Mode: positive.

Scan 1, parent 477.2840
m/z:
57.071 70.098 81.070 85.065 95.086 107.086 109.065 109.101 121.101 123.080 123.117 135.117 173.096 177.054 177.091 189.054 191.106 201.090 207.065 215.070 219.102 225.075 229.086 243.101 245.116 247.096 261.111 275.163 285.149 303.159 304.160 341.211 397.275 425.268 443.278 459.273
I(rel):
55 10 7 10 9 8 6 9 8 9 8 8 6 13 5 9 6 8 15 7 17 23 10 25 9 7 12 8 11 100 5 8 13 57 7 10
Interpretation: C27H41O7+; most likely C27H40O7 as [M+H]+. No structure assigned. Energy setting: 27.5.
Assigned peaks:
- 459.273 C27H39O6+ loss of H2O
- 397.275 C26H37O3+ loss of CH4O4
- 341.211 C22H29O3+
- 303.159 C18H23O4+
- 285.149 C18H21O3+
- 261.111 C15H17O4+
- 247.096 C14H15O4+
- 243.101 C15H15O3+
- 229.086 C14H13O3+
- 219.102 C13H15O3+
- 215.070 C13H11O3+
- 207.065 C11H11O4+
- 201.090 C13H13O2+
- 191.106 C12H15O2+
- 189.054 C11H9O3+
- 177.091 C11H13O2+
- 177.054 C10H9O3+
- 173.096 C12H13O+
- 135.117 C10H15+
- 123.117 C9H15+
- 123.080 C8H11O+
- 121.101 C9H13+
- 109.101 C8H13+
- 109.065 C7H9O+
- 107.086 C8H11+
- 95.086 C7H11+
- 85.065 C5H9O+
- 81.070 C6H9+
- 57.071 C4H9+
Candidates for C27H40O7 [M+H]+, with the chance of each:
- Chipericumin B, CCC(C)C(=O)C1=C2OC(C(C)(C)O)CC2(C)C(=O)C2(CC3C(CCC3(C)O)C(C)(O)C2)C1=O, p=20%
- none of these, p=80%

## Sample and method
Source given for the study: Hypericum longistylum
Instrument: Q Exactive
Project: Reference metabolome of Hypericum longistylum, several tissues, redundant spectra removed
